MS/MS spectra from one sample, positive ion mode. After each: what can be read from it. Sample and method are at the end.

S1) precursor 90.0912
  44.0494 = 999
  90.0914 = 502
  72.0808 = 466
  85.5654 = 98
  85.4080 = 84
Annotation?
Ion C4H12NO+, likely [M+H]+ of C4H11NO; structure open. Class: Organonitrogen compounds. The spectrum may be mixed. Elutes at 1050 s. Energy setting: 50.
Fragment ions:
44.0494 = C2H6N+ loss of C2H6O
72.0808 = C4H10N+ loss of H2O
90.0914 = C4H12NO+ (precursor)
Structure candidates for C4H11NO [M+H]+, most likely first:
2-(ethylamino)ethanol, CCNCCO (0.27)
Dimethylethanolamine, CN(C)CCO (0.25)
3-(methylamino)propan-1-ol, CNCCCO (0.05)
not listed (0.43)

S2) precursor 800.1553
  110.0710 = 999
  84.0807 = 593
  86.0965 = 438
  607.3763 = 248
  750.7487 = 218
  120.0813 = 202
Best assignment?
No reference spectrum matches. Formula: undetermined. Low-mass fragments fit 110.0710 C5H8N3+, 86.0965 C5H12N+, 84.0807 C5H10N+. Commonly read as 110.0710 (histidine immonium), 86.0965 (leucine or isoleucine immonium), 84.0807 (lysine or pipecolate immonium), though other structures fit. The spectrum may be mixed. Elutes at 1050 s. Energy setting: 50.

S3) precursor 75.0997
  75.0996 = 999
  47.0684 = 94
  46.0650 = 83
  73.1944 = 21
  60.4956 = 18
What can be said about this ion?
Composition C4H12N+; not identified further. What was isolated is the M+1 isotope of that ion. Elutes at 1051 s. Energy setting: 50.

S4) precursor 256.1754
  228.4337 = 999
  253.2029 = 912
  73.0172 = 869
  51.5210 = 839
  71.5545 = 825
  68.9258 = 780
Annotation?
Ion formula probably C10H26NO6+. This ion alone may not settle the call. Much of the strong signal is not assigned to this ion. Elutes at 1052 s. Energy setting: 50.

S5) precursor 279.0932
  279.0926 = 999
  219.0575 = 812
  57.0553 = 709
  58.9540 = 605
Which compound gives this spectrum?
Composition C18H16OP+; not identified further. This scan alone may not settle the call. Much of the strong signal is not assigned to this ion. Elutes at 1052 s. Energy setting: 50.

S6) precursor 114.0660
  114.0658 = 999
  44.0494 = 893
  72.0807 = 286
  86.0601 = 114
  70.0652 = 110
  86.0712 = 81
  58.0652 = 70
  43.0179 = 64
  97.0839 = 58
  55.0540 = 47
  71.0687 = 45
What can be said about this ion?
[M+H]+ of C4H7N3O, probably Creatinine, CN1CC(=O)NC1=N. Class: Carboxylic acids and derivatives. Elutes at 1052 s. Energy setting: 50.
Fragment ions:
43.0179 = C2H3O+ loss of C2H5N3
44.0494 = C2H6N+ loss of C2H2N2O
58.0652 = C3H8N+ loss of CN2O
86.0712 = C3H8N3+ loss of CO
114.0658 = C4H8N3O+ (precursor)
Structure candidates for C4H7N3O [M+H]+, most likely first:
Creatinine, CN1CC(=O)NC1=N (0.87)
not listed (0.13)

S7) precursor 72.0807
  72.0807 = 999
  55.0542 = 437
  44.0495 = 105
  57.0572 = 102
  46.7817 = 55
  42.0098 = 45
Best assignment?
Ion C4H10N+, likely [M+H]+ of C4H9N; structure open. Elutes at 1053 s. Energy setting: 50.
Fragment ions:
44.0495 = C2H6N+ loss of C2H4
55.0542 = C4H7+ loss of NH3
72.0807 = C4H10N+ (precursor)
Structure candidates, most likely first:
Pyrrolidine, C1CCNC1 as [M+H]+ (0.12)
1-amino-2-methylpropan-2-ol, CC(C)(O)CN as [M+H-H2O]+ (0.05)
not listed (0.83)

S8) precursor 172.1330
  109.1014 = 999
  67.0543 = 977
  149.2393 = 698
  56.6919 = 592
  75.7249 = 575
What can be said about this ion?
Composition C9H18NO2+; not identified further. Elutes at 1053 s. Energy setting: 50.
Fragment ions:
67.0543 = C5H7+ loss of C4H11NO2
109.1014 = C8H13+ loss of CH5NO2

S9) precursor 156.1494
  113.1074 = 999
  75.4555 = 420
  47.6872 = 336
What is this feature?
Ion C8H18N3+, likely [M+H]+ of C8H17N3; structure open. This scan alone may not settle the call. Elutes at 1053 s. Energy setting: 50.
Fragment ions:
113.1074 = C6H13N2+ loss of C2H5N

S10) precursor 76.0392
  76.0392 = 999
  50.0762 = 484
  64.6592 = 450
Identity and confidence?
Composition C2H6NO2+; not identified further. This scan alone may not settle the call. Elutes at 1053 s. Energy setting: 50.

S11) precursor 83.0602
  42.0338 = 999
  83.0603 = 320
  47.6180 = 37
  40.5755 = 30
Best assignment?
Composition C4H7N2+; not identified further. This scan alone may not settle the call. Elutes at 1053 s. Energy setting: 50.
Fragment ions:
42.0338 = C2H4N+ loss of C2H3N
83.0603 = C4H7N2+ (precursor)

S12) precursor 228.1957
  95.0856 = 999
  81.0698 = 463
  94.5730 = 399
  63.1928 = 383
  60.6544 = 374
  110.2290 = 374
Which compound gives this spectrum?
Composition C13H26NO2+; not identified further. Elutes at 1053 s. Energy setting: 50.

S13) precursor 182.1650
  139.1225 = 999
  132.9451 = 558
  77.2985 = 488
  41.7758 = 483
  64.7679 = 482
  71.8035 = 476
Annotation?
Composition C10H20N3+; not identified further. This scan alone may not settle the call. Much of the strong signal is not assigned to this ion. Elutes at 1053 s. Energy setting: 50.

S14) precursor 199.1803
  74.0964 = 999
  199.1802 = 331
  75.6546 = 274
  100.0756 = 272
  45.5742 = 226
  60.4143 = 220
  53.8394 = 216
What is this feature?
Ion C11H23N2O+, likely [M+H]+ of C11H22N2O; structure open. Class: Organic carbonic acids and derivatives. Elutes at 1054 s. Energy setting: 50.
Fragment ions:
74.0964 = C4H12N+ loss of C7H11NO
100.0756 = C5H10NO+ loss of C6H13N
199.1802 = C11H23N2O+ (precursor)
Structure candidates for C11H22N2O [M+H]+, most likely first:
3-cyclohexyl-1,1-diethylurea, CCN(CC)C(=O)NC1CCCCC1 (0.22)
not listed (0.78)

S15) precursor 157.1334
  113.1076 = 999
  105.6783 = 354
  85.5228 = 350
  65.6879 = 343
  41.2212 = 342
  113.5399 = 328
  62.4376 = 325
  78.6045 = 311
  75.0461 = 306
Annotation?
Composition C8H17N2O+; not identified further. This scan alone may not settle the call. Much of the strong signal is not assigned to this ion. Elutes at 1054 s. Energy setting: 50.

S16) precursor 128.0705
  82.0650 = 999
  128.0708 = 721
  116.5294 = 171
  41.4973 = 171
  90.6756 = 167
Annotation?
Ion C6H10NO2+, likely [M+H]+ of C6H9NO2; structure open. This scan alone may not settle the call. Elutes at 1054 s. Energy setting: 50.
Fragment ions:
82.0650 = C5H8N+ loss of CH2O2
128.0708 = C6H10NO2+ (precursor)
Structure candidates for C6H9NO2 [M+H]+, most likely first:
4-Methylene-proline, C=C1CNC(C(=O)O)C1 (0.22)
2,3,4,5-tetrahydropyridine-2-carboxylic acid, O=C(O)C1CCCC=N1 (0.07)
[(2R)-4-methylidenepyrrolidin-2-yl] formate, C=C1CNC(OC=O)C1 (0.04)
not listed (0.67)

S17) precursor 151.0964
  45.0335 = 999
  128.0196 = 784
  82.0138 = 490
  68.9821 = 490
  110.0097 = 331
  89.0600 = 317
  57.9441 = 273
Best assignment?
[M+H]+ of C6H14O4, probably Triethylene glycol, OCCOCCOCCO. Much of the strong signal is not assigned to this ion. The spectrum may be mixed. Elutes at 1054 s. Energy setting: 50.

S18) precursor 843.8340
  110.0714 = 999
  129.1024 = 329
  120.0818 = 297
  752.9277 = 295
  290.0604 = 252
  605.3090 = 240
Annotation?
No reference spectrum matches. Formula: undetermined. Low-mass fragments fit 129.1024 C6H13N2O+, 110.0714 C5H8N3+. Commonly read as 110.0714 (histidine immonium), though other structures fit. Elutes at 1054 s. Energy setting: 50.

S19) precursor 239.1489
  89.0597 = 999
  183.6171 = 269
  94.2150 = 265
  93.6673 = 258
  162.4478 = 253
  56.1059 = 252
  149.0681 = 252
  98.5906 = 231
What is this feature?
Composition C10H23O6+; not identified further. This scan alone may not settle the call. Much of the strong signal is not assigned to this ion. Elutes at 1054 s. Energy setting: 50.

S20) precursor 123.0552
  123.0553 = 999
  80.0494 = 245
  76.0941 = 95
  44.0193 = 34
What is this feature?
Ion C6H7N2O+, likely [M+H]+ of C6H6N2O; structure open. Elutes at 1054 s. Energy setting: 50.
Fragment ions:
80.0494 = C5H6N+ loss of HNCO
123.0553 = C6H7N2O+ (precursor)
Structure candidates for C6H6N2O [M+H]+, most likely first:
Nicotinamide, NC(=O)c1cccnc1 (0.43)
Isonicotinamide, NC(=O)c1ccncc1 (0.10)
4H-pyrrolo[1,2-e][1,2,5]oxadiazine, C1=NOc2cccn2C1 (0.05)
not listed (0.42)

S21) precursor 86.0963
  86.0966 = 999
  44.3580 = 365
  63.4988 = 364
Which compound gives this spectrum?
Composition C5H12N+; not identified further. This scan alone may not settle the call. Elutes at 1055 s. Energy setting: 50.

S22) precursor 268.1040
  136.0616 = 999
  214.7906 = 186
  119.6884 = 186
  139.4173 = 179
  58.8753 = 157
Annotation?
Ion formula probably C10H14N5O4+. This scan alone may not settle the call. Elutes at 1055 s. Energy setting: 50.
Fragment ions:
136.0616 = C5H6N5+ loss of C5H8O4
Structure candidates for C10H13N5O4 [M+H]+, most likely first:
2-(hydroxymethyl)-5-(2-imino-1H-purin-9-yl)oxolane-3,4-diol, N=c1nc2c(c[nH]1)ncn2C1OC(CO)C(O)C1O (0.12)
Adenosine, Nc1ncnc2c1ncn2C1OC(CO)C(O)C1O (0.04)
2-(6-aminopurin-9-yl)oxane-3,4,5-triol, Nc1ncnc2c1ncn2C1OCC(O)C(O)C1O (0.03)
not listed (0.81)

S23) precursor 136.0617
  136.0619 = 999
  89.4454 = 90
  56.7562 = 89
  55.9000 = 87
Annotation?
Ion formula probably C5H6N5+. Possibly formed in the source. Elutes at 1055 s. Energy setting: 50.

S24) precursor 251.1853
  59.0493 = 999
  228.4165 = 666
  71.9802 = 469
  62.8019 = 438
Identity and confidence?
Ion formula probably C12H27O5+. This scan alone may not settle the call. Much of the strong signal is not assigned to this ion. Elutes at 1056 s. Energy setting: 50.

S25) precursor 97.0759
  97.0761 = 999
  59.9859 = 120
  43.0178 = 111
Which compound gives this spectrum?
Ion formula probably C5H9N2+. Possibly formed in the source. Elutes at 1056 s. Energy setting: 50.

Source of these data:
Source: Homo sapiens (uninfected)
Acquired on: Thermo Orbitrap Exploris 240
Time: 8 h
Treatment: vehicle (DMSO)
Health: uninfected
Material: red blood cells
Run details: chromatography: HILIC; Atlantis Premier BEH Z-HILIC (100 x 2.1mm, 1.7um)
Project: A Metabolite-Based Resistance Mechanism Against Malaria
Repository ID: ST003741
